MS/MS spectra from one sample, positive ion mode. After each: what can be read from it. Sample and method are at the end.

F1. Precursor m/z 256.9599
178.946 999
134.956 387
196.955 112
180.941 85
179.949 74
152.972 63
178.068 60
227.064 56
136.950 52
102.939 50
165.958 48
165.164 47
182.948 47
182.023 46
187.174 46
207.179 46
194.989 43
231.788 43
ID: Reads as inorganic or metal-containing ion. A better scan would help confirm this. (p = 0.70). Observed at 66 s.

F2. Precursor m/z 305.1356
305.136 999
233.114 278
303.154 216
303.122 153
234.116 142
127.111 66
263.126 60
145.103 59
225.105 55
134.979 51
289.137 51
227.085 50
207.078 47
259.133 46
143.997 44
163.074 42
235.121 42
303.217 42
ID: Tentative composition C15H22NaO5+. Observed at 183 s.

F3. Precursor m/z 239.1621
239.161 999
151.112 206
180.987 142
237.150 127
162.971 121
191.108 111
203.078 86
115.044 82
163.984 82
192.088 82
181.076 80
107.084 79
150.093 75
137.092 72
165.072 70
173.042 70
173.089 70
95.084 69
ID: Tentative composition C14H23O3+. This ion alone may not settle the call. Observed at 222 s.

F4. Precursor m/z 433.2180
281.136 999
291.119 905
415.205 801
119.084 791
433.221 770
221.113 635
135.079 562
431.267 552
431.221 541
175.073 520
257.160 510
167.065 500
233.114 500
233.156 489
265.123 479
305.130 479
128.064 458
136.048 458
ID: Tentative composition C22H34NaO7+. A better scan would help confirm this. (p = 0.77). Observed at 224 s.
Peak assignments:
- m/z 433.221 C22H34NaO7+ precursor
- m/z 415.205 C22H32NaO6+ loss of H2O
- m/z 291.119 C14H20NaO5+
- m/z 221.113 C11H18NaO3+

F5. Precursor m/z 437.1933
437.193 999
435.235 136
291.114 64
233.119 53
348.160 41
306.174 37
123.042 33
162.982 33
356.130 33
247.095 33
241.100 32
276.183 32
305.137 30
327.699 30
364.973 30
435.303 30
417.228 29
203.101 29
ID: Tentative composition C24H30NaO6+. This ion alone may not settle the call. Observed at 224 s.

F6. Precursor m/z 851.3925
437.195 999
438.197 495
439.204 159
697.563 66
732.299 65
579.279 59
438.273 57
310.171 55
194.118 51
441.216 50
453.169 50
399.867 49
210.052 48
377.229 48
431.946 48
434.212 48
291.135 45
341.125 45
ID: Tentative composition C48H60NaO12+. A better scan would help confirm this. (p = 0.75). Observed at 225 s.
Peak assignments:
- m/z 341.125 C16H21O8+

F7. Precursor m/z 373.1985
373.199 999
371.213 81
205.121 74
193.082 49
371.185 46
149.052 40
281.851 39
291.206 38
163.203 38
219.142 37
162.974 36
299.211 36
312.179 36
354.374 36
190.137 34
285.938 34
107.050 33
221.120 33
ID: Tentative composition C20H30NaO5+. Observed at 264 s.

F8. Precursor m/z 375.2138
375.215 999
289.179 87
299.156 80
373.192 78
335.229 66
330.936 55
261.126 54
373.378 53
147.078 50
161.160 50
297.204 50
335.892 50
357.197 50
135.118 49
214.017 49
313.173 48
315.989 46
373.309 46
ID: Tentative composition C20H32NaO5+. Observed at 289 s.

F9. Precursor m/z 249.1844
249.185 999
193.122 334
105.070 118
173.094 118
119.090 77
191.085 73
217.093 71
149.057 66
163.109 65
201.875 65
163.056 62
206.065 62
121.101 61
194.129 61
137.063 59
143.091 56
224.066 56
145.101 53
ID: Tentative composition C16H25O2+. Observed at 317 s.

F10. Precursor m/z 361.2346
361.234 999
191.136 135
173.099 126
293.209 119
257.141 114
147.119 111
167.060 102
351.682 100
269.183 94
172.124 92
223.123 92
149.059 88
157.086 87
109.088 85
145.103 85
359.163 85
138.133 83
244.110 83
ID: Tentative composition C22H33O4+. A better scan would help confirm this. Observed at 328 s.

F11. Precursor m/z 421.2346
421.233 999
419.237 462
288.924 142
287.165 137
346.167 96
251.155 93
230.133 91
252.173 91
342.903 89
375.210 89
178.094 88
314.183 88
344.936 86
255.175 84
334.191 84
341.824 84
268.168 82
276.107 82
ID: Tentative composition C18H39NaO7P+. A better scan would help confirm this. Observed at 340 s.

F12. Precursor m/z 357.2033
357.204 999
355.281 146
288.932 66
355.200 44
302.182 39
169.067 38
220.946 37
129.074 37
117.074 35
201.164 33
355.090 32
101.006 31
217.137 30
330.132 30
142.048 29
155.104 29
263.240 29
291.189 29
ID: Tentative composition C20H30NaO4+. Observed at 350 s.

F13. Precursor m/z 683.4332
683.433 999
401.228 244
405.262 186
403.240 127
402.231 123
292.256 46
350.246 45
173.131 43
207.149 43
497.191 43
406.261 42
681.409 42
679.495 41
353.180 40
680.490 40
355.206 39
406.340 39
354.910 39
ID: Tentative composition C35H64NaO11+. This ion alone may not settle the call. Observed at 368 s.

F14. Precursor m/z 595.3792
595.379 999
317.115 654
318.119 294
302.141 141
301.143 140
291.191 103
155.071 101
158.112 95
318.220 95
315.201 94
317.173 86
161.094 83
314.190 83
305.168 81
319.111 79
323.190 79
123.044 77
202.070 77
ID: Tentative composition C31H56NaO9+. This ion alone may not settle the call. (p = 0.51). Observed at 370 s.
Peak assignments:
- m/z 595.379 C31H56NaO9+ precursor
- m/z 291.191 C16H28NaO3+
- m/z 155.071 C8H11O3+
- m/z 123.044 C7H7O2+

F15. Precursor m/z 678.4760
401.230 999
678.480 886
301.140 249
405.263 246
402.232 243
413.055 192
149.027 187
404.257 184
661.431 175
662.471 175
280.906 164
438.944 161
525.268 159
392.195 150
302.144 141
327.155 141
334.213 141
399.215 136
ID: Tentative composition C35H68NO11+. A better scan would help confirm this. Some main peaks are unassigned, so the spectrum may be mixed. Observed at 372 s.

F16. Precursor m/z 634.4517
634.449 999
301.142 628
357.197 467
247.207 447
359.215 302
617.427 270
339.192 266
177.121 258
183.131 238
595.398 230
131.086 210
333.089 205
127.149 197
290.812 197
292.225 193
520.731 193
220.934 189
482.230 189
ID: Tentative composition C33H64NO10+. A better scan would help confirm this. Observed at 373 s.

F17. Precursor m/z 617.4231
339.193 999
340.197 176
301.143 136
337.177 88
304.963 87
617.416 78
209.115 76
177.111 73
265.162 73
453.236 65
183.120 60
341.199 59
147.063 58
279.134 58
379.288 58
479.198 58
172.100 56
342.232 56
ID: [M+H]+ of C33H60O10; a weak lead is Nonoxynol-9, CCCCCCCCCc1ccc(OCCOCCOCCOCCOCCOCCOCCOCCOCCO)cc1 or something close to it. A better scan would help confirm this. (p = 0.61). Observed at 373 s.
Possible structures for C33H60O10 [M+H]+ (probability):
- Nonoxynol-9, CCCCCCCCCc1ccc(OCCOCCOCCOCCOCCOCCOCCOCCOCCO)cc1 31%
- CCC(C)CC(C)(CC)c1ccc(OCCOCCOCCOCCOCCOCCOCCOCCOCCO)cc1 5%
- something else 64%
Peak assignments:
- m/z 379.288 C23H39O4+
- m/z 339.193 C22H27O3+
- m/z 337.177 C22H25O3+
- m/z 301.143 C18H21O4+
- m/z 177.111 C8H17O4+
- m/z 147.063 C6H11O4+

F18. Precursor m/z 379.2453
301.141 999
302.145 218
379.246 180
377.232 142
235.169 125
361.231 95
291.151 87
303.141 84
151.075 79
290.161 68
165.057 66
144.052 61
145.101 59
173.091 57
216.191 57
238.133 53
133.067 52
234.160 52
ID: Tentative composition C22H35O5+. This ion alone may not settle the call. Some main peaks are unassigned, so the spectrum may be mixed. Observed at 373 s.

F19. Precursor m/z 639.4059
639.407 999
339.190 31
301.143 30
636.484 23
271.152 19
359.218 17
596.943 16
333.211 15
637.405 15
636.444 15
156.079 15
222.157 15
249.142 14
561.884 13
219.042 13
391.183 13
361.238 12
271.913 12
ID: Tentative composition C33H60NaO10+. This ion alone may not settle the call. Observed at 374 s.

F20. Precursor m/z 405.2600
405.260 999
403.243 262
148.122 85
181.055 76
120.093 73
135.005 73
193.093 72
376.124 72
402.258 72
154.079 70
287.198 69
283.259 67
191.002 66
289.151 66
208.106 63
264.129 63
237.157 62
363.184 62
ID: Tentative composition C24H37O5+. A better scan would help confirm this. Observed at 380 s.

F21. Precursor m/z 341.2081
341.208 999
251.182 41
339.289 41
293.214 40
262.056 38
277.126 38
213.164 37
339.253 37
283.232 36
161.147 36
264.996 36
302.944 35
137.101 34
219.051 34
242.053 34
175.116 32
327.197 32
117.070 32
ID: Ion formula C20H30NaO3+; adduct and structure open. This ion alone may not settle the call. Observed at 401 s.

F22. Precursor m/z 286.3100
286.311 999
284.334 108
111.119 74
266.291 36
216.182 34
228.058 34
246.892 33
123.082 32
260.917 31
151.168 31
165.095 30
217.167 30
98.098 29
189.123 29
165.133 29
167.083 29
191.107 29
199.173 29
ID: Tentative composition C18H40NO+. A better scan would help confirm this. Observed at 425 s.

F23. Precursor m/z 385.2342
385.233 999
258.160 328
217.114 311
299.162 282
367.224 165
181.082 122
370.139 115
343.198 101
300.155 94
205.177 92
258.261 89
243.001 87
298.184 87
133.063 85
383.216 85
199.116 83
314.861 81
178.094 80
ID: Tentative composition C22H34NaO4+. A better scan would help confirm this. Observed at 437 s.

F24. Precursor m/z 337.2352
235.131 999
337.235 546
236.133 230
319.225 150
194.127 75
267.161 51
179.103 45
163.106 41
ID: A weak lead: FA 18:1;O2, C18H34O4, [M+Na]+. (p = 0.53). Observed at 441 s.
Peak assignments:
- m/z 337.235 C18H34NaO4+ precursor
- m/z 319.225 C18H32NaO3+ loss of H2O
- m/z 235.131 C12H20NaO3+
- m/z 179.103 C9H16NaO2+

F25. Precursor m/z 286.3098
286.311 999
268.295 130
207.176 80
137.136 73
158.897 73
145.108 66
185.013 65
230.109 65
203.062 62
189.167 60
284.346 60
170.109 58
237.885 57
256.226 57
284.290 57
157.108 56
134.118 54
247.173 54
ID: Tentative composition C18H40NO+. A better scan would help confirm this. Observed at 458 s.

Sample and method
Sample origin: Cyanobacteria
MS platform: maXis
Preparation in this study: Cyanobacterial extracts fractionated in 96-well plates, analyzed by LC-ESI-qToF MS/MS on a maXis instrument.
Run details: method: LC-ESI-qToF MS/MS, maXis
Project: Cyanobacteria
